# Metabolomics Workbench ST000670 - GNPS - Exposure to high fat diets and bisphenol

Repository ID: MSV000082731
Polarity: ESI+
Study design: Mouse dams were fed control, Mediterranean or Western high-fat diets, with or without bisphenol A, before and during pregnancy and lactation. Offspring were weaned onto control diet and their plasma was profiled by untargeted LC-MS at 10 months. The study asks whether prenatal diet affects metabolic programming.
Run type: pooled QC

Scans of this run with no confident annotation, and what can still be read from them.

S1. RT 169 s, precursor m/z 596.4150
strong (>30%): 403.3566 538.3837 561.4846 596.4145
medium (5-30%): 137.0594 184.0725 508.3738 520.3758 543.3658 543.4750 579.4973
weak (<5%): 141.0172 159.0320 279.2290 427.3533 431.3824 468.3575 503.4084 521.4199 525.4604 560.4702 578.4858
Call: C33H58NO8+; most likely C33H54O8 as [M+NH4]+. No structure assigned. A better scan would help confirm this.
Fragment ions: 596.4145 = C33H58NO8+ precursor; 543.3658 = C33H51O6+ loss of 2 H2O + NH3; 538.3837 = C31H54O7+•; 403.3566 = C27H47O2+; 184.0725 = C9H12O4+•; 137.0594 = C8H9O2+

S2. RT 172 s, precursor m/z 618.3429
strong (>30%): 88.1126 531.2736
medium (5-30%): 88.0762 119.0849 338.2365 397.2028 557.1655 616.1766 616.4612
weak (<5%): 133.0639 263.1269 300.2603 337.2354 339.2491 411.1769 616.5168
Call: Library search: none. Formula: undetermined. Fragments with one fitting formula: 119.0849 C9H11+, 88.1126 C5H14N+, 88.0762 C4H10NO+.

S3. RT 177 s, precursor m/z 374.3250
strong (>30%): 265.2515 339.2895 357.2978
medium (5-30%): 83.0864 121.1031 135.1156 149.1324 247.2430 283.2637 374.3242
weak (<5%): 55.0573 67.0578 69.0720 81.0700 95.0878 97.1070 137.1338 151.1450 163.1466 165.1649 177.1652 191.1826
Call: Likely the lipid MG 18:1 (C21H40O4, [M+NH4]+).
Fragment ions: 374.3242 = C21H44NO4+ precursor; 339.2895 = C21H39O3+ loss of H2O + NH3; 283.2637 = C18H35O2+ loss of C3H9NO2; 265.2515 = C18H33O+; 247.2430 = C18H31+; 149.1324 = C11H17+; 83.0864 = C6H11+

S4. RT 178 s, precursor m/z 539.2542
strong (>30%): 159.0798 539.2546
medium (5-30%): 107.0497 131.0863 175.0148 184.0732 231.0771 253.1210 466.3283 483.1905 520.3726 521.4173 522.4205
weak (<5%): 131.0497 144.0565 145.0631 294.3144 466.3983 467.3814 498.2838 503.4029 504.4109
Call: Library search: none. Formula: undetermined. Fragments with one fitting formula: 131.0863 C10H11+, 107.0497 C7H7O+.

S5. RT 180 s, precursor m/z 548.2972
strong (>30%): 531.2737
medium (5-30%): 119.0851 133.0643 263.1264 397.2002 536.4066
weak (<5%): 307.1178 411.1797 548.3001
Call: C33H42NO6+; most likely C33H38O6 as [M+NH4]+. No structure assigned.
Fragment ions: 548.3001 = C33H42NO6+ precursor; 531.2737 = C33H39O6+ loss of NH3; 411.1797 = C24H27O6+; 397.2002 = C24H29O5+; 263.1264 = C15H19O4+; 133.0643 = C9H9O+; 119.0851 = C9H11+

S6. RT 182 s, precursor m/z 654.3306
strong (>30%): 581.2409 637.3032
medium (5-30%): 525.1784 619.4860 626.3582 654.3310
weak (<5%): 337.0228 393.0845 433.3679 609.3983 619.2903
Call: [M+NH4]+ of C33H50O8P2; best candidate, uncertain: CC(C)(C)c1ccc(OP2(=O)OCC3(CO2)COP(=O)(Oc2ccc(C(C)(C)C)cc2C(C)(C)C)OC3)c(C(C)(C)C)c1.
Possible structures for C33H50O8P2 [M+NH4]+ (probability): CC(C)(C)c1ccc(OP2(=O)OCC3(CO2)COP(=O)(Oc2ccc(C(C)(C)C)cc2C(C)(C)C)OC3)c(C(C)(C)C)c1, p=62%; not listed, p=38%
Fragment ions: 654.3310 = C33H54NO8P2+ precursor; 637.3032 = C33H51O8P2+ loss of NH3; 581.2409 = C29H43O8P2+ loss of C4H11N; 525.1784 = C25H35O8P2+

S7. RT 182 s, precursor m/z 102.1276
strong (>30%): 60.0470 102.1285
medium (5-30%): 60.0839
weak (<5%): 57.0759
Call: Ion formula probably C6H16N+.

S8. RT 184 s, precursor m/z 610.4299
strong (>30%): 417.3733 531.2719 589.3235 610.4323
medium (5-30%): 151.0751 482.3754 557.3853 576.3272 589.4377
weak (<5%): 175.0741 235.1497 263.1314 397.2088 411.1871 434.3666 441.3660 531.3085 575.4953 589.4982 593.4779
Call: C34H60NO8+; most likely C34H56O8 as [M+NH4]+. No structure assigned. Much of the strong signal is not assigned to this ion.

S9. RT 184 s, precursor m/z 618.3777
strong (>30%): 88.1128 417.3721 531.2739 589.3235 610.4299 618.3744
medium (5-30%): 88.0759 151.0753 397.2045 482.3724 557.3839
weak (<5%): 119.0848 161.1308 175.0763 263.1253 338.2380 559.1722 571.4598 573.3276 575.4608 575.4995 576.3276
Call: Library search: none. Formula: undetermined. Fragments with one fitting formula: 119.0848 C9H11+, 88.1128 C5H14N+, 88.0759 C4H10NO+.

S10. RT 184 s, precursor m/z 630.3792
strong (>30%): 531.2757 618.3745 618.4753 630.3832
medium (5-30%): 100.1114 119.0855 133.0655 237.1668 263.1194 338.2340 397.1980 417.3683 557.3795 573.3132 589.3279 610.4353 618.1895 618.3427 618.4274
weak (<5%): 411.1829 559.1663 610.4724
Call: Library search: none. Formula: undetermined. Fragments with one fitting formula: 119.0855 C9H11+, 100.1114 C6H14N+.

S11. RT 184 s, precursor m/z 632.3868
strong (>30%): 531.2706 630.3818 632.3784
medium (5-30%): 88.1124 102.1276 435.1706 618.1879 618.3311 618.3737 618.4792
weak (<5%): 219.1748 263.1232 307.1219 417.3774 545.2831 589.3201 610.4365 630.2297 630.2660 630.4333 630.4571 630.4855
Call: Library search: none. Formula: undetermined. Fragments with one fitting formula: 102.1276 C6H16N+, 88.1124 C5H14N+.

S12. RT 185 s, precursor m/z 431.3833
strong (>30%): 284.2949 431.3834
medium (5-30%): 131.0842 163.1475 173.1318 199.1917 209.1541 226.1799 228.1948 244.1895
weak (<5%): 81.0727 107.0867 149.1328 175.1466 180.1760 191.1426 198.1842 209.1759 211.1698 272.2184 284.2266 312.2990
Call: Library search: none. Formula candidates: C24H51N2O4+ (score 0.24, explains 67%). Fragments with one fitting formula: 163.1475 C12H19+, 149.1328 C11H17+.

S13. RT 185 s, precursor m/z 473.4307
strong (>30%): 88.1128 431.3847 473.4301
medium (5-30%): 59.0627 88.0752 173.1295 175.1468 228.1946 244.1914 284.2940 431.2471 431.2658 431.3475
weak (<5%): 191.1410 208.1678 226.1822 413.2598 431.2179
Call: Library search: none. Formula candidates: C27H57N2O4+ (score 0.64, explains 55%). Under C27H57N2O4+: peaks explained: 431.3847 C24H51N2O4+, 284.2940 C18H38NO+, 244.1914 C13H26NO3+, 228.1946 C13H26NO2+, 173.1295 C8H17N2O2+, 88.1128 C5H14N+, 88.0752 C4H10NO+. Precursor loses C3H6 to 431.3847.

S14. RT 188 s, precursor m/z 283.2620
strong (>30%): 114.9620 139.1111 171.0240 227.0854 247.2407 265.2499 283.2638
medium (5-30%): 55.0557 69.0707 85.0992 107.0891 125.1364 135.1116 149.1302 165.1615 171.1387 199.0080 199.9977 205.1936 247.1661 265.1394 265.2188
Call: Ion formula probably C18H35O2+.

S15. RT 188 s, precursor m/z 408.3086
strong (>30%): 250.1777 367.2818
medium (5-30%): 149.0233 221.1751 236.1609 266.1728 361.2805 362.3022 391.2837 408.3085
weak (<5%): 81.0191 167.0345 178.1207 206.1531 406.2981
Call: Ion formula probably C24H42NO4+. A better scan would help confirm this.
